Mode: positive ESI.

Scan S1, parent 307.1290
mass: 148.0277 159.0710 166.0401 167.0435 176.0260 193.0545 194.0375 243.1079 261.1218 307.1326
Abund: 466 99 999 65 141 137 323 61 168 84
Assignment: Mass differences fit CH2O2 to 261.1218. Formula: undetermined. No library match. It comes off at 191 s.

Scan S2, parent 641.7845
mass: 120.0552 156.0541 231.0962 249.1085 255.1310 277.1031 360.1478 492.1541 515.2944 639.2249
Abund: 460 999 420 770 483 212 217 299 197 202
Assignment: Small ions: 120.0552 C6H6N3+. Formula: undetermined. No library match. It comes off at 211 s.

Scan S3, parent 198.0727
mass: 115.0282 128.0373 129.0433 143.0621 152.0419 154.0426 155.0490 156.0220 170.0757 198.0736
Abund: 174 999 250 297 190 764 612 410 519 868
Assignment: Formula: undetermined. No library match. It comes off at 232 s.

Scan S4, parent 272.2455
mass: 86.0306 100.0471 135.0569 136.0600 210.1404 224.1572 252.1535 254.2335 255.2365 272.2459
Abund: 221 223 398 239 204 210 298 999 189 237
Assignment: Mass differences fit H2O to 254.2335. Formula: undetermined. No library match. It comes off at 260 s.

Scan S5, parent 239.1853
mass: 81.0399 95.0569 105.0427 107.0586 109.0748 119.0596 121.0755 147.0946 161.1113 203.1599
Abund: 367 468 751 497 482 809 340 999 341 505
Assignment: Small ions: 121.0755 C7H9N2+. Formula: undetermined. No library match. It comes off at 229 s.

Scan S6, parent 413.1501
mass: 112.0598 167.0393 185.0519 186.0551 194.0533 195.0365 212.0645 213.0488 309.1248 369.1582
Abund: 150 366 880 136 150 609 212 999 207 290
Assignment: Mass differences fit CO2 to 369.1582. Formula: undetermined. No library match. It comes off at 183 s.

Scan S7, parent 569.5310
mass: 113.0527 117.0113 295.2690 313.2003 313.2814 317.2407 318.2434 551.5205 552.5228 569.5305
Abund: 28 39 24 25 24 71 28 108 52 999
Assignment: Tentative composition C39H69O2+. It comes off at 373 s.

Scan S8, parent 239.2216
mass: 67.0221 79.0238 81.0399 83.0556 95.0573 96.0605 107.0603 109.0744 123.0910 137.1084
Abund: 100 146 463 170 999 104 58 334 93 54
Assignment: Small ions: 123.0910 C7H11N2+. Formula: undetermined. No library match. It comes off at 371 s.

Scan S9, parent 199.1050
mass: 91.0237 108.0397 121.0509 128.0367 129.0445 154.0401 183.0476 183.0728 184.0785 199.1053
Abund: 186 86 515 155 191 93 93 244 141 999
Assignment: Formula: undetermined. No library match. It comes off at 236 s.

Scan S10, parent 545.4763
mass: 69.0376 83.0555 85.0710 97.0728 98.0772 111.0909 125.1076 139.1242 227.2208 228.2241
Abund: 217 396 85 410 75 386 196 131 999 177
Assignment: Small ions: 125.1076 C7H13N2+, 111.0909 C6H11N2+. Formula: undetermined. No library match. It comes off at 341 s.

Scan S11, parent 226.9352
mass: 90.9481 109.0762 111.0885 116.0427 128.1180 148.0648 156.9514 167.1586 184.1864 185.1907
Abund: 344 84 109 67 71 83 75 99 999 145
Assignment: Formula: undetermined. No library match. It comes off at 555 s.

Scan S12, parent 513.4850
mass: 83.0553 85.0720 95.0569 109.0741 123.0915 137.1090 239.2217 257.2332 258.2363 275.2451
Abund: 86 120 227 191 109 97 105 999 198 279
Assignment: Small ions: 123.0915 C7H11N2+. Formula: undetermined. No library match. It comes off at 372 s.

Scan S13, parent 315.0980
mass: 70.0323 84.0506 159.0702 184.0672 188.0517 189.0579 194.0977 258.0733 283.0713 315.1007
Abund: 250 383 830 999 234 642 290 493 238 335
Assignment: Mass differences fit CH4O to 283.0713. Formula: undetermined. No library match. It comes off at 184 s.

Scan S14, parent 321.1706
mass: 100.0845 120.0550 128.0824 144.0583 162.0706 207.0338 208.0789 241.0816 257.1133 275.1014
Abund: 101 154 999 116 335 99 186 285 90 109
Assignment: Small ions: 120.0550 C6H6N3+. Formula: undetermined. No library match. It comes off at 185 s.

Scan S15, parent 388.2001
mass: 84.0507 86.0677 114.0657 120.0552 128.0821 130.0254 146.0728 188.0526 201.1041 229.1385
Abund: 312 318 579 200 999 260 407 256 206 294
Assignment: Small ions: 120.0552 C6H6N3+, 114.0657 C4H8N3O+. Formula: undetermined. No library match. It comes off at 178 s.

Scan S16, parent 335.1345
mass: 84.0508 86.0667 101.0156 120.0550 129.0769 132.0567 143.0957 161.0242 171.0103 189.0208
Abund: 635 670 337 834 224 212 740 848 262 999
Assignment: Small ions: 120.0550 C6H6N3+. Formula: undetermined. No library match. It comes off at 179 s.

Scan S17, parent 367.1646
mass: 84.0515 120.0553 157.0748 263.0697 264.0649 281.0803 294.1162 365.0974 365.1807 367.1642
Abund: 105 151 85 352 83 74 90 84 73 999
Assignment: Small ions: 120.0553 C6H6N3+. Formula: undetermined. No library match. It comes off at 217 s.

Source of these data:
Organism: Amycolatopsis sp. AA4
Instrument: impact HD
Preparation in this study: Culture on ISP2 agar 4 days, extracted with 50% MeOH/water, freeze-dried and resuspended; UltiMate 3000 UPLC, Kinetex 1.7 um C18 column, Bruker Maxis Impact Q-TOF, ESI positive.
Method: C18 reversed phase, positive ESI, Q-TOF (impact HD)
Extract: 50% methanol in water
Time: 4 days
Medium: ISP2 agar
Strain: AA4
Genome: CP024894
Dataset: Amycolatopsis sp AA4 - small dataset
